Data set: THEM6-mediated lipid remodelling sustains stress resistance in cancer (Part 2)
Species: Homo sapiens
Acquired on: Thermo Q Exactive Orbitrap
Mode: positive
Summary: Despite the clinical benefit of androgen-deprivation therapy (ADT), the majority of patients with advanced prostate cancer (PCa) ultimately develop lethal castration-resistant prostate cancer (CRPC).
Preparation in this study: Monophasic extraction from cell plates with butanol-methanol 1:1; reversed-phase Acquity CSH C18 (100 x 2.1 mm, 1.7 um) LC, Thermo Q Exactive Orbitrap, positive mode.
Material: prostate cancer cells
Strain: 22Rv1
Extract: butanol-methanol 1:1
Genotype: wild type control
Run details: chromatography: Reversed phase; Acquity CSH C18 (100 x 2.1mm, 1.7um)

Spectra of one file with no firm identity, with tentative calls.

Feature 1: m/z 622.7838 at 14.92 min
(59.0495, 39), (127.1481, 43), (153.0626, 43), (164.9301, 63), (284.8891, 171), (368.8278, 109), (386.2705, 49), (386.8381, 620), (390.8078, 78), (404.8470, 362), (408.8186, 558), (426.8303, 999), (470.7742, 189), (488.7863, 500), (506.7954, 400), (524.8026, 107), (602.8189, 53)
Likely inorganic or metal-containing ion. Estimated probability 0.80.

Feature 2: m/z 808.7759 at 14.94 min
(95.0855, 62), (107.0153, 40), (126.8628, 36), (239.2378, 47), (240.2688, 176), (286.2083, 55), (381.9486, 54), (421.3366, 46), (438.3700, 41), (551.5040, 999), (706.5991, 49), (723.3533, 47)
Ion formula probably C51H102NO5+.
Fragment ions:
95.0855: C7H11+
239.2378: C16H31O+
240.2688: C16H34N+
551.5040: C35H67O4+

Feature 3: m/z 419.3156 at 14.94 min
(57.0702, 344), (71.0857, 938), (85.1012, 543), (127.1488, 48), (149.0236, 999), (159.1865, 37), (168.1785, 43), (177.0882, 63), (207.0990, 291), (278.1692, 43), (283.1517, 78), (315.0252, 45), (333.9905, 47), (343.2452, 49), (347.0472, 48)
Ranked ion formulas (unconfirmed): C26H43O4+ (score 0.83, explains 58%). Top candidate: [M+H]+ of C26H42O4. Assuming C26H43O4+: main product ions: 149.0236 C8H5O3+, 127.1488 C9H19+, 85.1012 C6H13+, 71.0857 C5H11+, 57.0702 C4H9+. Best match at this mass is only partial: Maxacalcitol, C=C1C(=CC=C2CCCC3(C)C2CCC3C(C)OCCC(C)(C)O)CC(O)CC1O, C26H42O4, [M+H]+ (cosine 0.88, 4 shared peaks).

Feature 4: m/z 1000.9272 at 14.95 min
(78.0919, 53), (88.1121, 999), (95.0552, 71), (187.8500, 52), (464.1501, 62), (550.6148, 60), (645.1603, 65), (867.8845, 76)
Ion formula probably C64H122NO6+. Estimated probability 0.72.

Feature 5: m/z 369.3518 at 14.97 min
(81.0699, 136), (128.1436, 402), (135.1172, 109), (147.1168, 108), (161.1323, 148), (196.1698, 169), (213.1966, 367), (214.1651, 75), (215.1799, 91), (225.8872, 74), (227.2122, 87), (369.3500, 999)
Ion formula C27H45+; adduct and structure open. This scan alone may not settle the call.

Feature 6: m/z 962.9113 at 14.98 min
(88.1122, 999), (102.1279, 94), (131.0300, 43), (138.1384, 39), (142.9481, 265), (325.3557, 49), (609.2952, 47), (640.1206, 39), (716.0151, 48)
Ion formula probably C61H120NO6+. Estimated probability 0.86.

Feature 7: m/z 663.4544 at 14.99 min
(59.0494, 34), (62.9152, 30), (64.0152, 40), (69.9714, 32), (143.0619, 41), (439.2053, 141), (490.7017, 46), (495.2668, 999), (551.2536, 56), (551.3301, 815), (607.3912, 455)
[M+H]+ of C42H63O4P, probably Tris(2,4-di-tert-butylphenyl)phosphate, CC(C)(C)c1ccc(OP(=O)(Oc2ccc(C(C)(C)C)cc2C(C)(C)C)Oc2ccc(C(C)(C)C)cc2C(C)(C)C)c(C(C)(C)C)c1. Class: Organic phosphoric acids and derivatives. Estimated probability 0.79.
Structure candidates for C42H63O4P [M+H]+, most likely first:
Tris(2,4-di-tert-butylphenyl)phosphate, CC(C)(C)c1ccc(OP(=O)(Oc2ccc(C(C)(C)C)cc2C(C)(C)C)Oc2ccc(C(C)(C)C)cc2C(C)(C)C)c(C(C)(C)C)c1 (79%)
tris(3,5-ditert-butylphenyl) phosphate, CC(C)(C)c1cc(OP(=O)(Oc2cc(C(C)(C)C)cc(C(C)(C)C)c2)Oc2cc(C(C)(C)C)cc(C(C)(C)C)c2)cc(C(C)(C)C)c1 (4%)
something else (17%)
Fragment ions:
439.2053: C26H32O4P+
495.2668: C30H40O4P+
551.3301: C34H48O4P+
607.3912: C38H56O4P+ loss of C4H8

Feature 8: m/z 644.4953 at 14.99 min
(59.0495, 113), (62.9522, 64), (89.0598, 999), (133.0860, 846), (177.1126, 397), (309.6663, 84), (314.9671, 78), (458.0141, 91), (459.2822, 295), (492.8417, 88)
C32H70NO11+; most likely C32H66O11 as [M+NH4]+. No structure assigned. Class: Organooxygen compounds. Estimated probability 0.87.
Structure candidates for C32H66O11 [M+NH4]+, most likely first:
CCCCCCCCCCCCOCCOCCOCCOCCOCCOCCOCCOCCOCCOCCO (37%)
CC(C)CC(C)CC(CC(C)C)OCCOCCOCCOCCOCCOCCOCCOCCOCCOCCO (6%)
CCCCCCCCCCC(C)OCCOCCOCCOCCOCCOCCOCCOCCOCCOCCO (in silico) (4%)
something else (53%)
Fragment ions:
59.0495: C3H7O+
89.0598: C4H9O2+
133.0860: C6H13O3+
177.1126: C8H17O4+
459.2822: C20H43O11+

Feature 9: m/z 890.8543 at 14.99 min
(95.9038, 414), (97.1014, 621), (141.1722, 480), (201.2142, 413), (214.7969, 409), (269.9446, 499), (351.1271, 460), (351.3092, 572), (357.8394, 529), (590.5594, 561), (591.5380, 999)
Ion formula probably C57H112NO5+.

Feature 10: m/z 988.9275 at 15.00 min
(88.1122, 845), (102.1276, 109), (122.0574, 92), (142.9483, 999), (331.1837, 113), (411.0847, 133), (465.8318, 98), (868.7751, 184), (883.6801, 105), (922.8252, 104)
Ion formula probably C63H122NO6+. Some main peaks are unassigned, so the spectrum may be mixed.

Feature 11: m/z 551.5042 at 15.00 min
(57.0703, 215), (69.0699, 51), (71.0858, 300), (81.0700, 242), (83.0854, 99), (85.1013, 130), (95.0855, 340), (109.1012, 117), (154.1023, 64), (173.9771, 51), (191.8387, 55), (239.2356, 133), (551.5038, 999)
Ion formula probably C35H67O4+.
Fragment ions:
57.0703: C4H9+
69.0699: C5H9+
71.0858: C5H11+
81.0700: C6H9+
83.0854: C6H11+
85.1013: C6H13+
95.0855: C7H11+
109.1012: C8H13+
551.5038: C35H67O4+ precursor

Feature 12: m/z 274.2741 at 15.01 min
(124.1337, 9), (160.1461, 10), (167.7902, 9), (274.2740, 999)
Ion formula C16H36NO2+; adduct and structure open.

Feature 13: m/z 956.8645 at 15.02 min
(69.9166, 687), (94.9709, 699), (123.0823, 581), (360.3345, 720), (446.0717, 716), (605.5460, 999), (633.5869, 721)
Ion formula probably C61H114NO6+. Some main peaks are unassigned, so the spectrum may be mixed.

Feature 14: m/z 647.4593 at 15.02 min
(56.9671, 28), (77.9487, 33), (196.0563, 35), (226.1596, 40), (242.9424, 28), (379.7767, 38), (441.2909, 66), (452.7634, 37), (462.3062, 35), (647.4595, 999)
[M+H]+ of C42H63O3P, probably Irgafos 168, CC(C)(C)c1ccc(OP(Oc2ccc(C(C)(C)C)cc2C(C)(C)C)Oc2ccc(C(C)(C)C)cc2C(C)(C)C)c(C(C)(C)C)c1.

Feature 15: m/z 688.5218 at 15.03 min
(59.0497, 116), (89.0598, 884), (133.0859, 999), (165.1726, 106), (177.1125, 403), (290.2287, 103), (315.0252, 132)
Tentatively CCCCCCCCCCCCOCCOCCOCCOCCOCCOCCOCCOCCOCCOCCOCCO or a related isomer (C34H70O12, [M+NH4]+). Class: Organooxygen compounds. Estimated probability 0.68.
Structure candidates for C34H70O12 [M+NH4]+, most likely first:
CCCCCCCCCCCCOCCOCCOCCOCCOCCOCCOCCOCCOCCOCCOCCO (68%)
something else (32%)
Fragment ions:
59.0497: C3H7O+
89.0598: C4H9O2+
133.0859: C6H13O3+
177.1125: C8H17O4+

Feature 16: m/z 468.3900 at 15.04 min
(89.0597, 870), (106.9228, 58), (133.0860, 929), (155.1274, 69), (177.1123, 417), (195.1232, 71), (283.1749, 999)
C24H54NO7+; most likely C24H50O7 as [M+NH4]+. No structure assigned. Estimated probability 0.84.
Structure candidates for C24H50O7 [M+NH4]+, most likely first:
Hexaethylene glycol monododecyl ether, CCCCCCCCCCCCOCCOCCOCCOCCOCCOCCO (38%)
CCCCCCCCCCC(C)OCCOCCOCCOCCOCCOCCO (in silico) (5%)
something else (57%)
Fragment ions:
195.1232: C8H19O5+
283.1749: C12H27O7+

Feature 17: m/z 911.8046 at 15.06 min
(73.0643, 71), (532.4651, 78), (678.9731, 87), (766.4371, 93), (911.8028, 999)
Ion formula C57H108NaO6+; adduct and structure open. Another ion of the same compound would help confirm this.

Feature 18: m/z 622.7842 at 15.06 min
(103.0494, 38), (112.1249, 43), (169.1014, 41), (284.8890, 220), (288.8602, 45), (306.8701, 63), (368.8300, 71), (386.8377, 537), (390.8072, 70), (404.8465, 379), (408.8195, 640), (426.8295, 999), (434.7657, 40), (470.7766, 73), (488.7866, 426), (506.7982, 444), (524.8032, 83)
Likely inorganic or metal-containing ion. Estimated probability 0.80.

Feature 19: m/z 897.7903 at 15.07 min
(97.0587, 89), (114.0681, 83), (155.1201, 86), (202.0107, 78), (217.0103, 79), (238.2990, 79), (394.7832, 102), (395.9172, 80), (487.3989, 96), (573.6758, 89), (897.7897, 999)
Ion formula C56H106NaO6+; adduct and structure open. Another ion of the same compound would help confirm this.
